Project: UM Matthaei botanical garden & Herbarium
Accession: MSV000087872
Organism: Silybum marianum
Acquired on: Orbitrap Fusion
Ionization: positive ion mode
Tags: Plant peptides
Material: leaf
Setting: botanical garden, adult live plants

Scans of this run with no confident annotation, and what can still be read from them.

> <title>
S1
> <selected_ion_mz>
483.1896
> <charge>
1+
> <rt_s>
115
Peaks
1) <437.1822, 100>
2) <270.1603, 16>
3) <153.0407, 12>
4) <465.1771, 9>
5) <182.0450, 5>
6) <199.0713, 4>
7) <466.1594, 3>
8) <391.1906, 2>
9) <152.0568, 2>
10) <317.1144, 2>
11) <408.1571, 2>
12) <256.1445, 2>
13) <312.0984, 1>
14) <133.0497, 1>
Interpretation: Candidate ion formulas, none certain: C24H27N4O7+ 0.18.

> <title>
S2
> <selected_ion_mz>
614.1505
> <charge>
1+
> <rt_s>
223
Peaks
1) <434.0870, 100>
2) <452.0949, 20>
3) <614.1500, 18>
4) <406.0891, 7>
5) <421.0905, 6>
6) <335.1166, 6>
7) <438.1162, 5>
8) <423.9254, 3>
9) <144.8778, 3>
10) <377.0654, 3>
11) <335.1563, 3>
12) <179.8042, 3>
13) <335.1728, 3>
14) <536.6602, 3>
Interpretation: Mass differences fit C6H12O6 to 434.0870. Candidate ion formulas, none certain: C29H28NO14+ 0.84. Under C29H28NO14+: peaks explained: 434.0870 C23H16NO8+, 421.0905 C23H17O8+.

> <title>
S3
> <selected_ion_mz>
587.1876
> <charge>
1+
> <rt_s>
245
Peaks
1) <393.1281, 100> [C22H21N2O3S+]
2) <300.0997, 75>
3) <310.0705, 61> [C17H12NO5+]
4) <347.1369, 57>
5) <318.1101, 57>
6) <329.1275, 55> [C21H17N2O2+]
7) <587.1865, 49> [precursor]
8) <375.1174, 45>
9) <312.0990, 37>
10) <195.0643, 36>
11) <167.0698, 32> [C9H11O3+]
12) <196.0733, 28> [C10H12O4+•]
13) <388.1158, 24> [C27H18NS+]
14) <328.0813, 23>
Interpretation: Tentative composition C29H35N2O7S2+. This ion alone may not settle the call.

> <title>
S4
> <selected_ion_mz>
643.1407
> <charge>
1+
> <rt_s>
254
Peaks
1) <392.0888, 100> [C22H16O7+•]
2) <467.1086, 38> [C23H19N2O9+]
3) <421.1161, 11> [C23H19NO7+•]
4) <424.0789, 8>
5) <403.0802, 4>
6) <404.0879, 3>
7) <402.0619, 3>
8) <432.0710, 3>
9) <376.0816, 2>
10) <273.0387, 2>
11) <389.0665, 1>
12) <450.0810, 1>
13) <391.0801, 1>
14) <390.0721, 1>
Interpretation: Tentative composition C29H27N2O15+.

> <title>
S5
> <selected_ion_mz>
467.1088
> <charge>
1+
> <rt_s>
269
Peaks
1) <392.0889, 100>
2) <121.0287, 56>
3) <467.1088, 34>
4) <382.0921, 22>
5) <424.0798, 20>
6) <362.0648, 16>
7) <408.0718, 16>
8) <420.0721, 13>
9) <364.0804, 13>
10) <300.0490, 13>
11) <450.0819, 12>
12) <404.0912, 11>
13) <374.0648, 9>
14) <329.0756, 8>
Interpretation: Mass differences fit NH3 to 450.0819. Candidate ion formulas, none certain: C24H23N2O4S2+ 0.27.

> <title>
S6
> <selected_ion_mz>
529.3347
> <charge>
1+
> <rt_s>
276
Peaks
1) <228.1343, 100> [C10H18N3O3+]
2) <200.1393, 80> [C9H18N3O2+]
3) <285.1556, 66> [C12H21N4O4+]
4) <86.0970, 24> [C5H12N+]
5) <171.1126, 22> [C8H15N2O2+]
6) <398.2396, 21> [C18H32N5O5+]
7) <143.1180, 18> [C7H15N2O+]
8) <370.2451, 11> [C17H32N5O4+]
9) <425.2769, 8> [C21H37N4O5+]
10) <211.1070, 7> [C10H15N2O3+]
11) <183.1134, 6> [C9H15N2O2+]
12) <302.2076, 6> [C14H28N3O4+]
13) <155.1178, 6> [C8H15N2O+]
14) <268.1295, 5> [C12H18N3O4+]
Interpretation: Tentative composition C24H45N6O7+.
Ranked candidates for C24H44N6O7 [M+H]+: CC(C)CC(NC(=O)C(CC(C)C)NC(=O)CNC(=O)C(CC(C)C)NC(=O)CNC(=O)CN)C(=O)O (in silico): 9%; CCC(C)C(N)C(=O)NC(CC(N)=O)C(=O)NC(CC(C)C)C(=O)NC(CC(C)C)C(=O)NCC(=O)O: 4%; something else: 87%

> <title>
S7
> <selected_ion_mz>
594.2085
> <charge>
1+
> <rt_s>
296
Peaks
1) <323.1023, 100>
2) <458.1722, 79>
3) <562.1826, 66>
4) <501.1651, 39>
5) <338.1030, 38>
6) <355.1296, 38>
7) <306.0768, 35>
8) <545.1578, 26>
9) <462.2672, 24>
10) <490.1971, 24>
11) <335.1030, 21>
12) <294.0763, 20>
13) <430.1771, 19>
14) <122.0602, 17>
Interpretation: Mass differences fit CH4O to 562.1826. By mass alone: 122.0602 C7H8NO+.

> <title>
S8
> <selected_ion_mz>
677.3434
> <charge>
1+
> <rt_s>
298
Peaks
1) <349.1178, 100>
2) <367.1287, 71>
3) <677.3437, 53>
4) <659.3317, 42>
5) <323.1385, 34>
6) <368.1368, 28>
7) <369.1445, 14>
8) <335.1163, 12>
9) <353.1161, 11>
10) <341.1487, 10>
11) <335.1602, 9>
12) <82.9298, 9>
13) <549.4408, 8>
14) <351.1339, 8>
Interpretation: Mass differences fit H2O to 659.3317. Candidate ion formulas, none certain: C38H49N2O9+ 0.39.
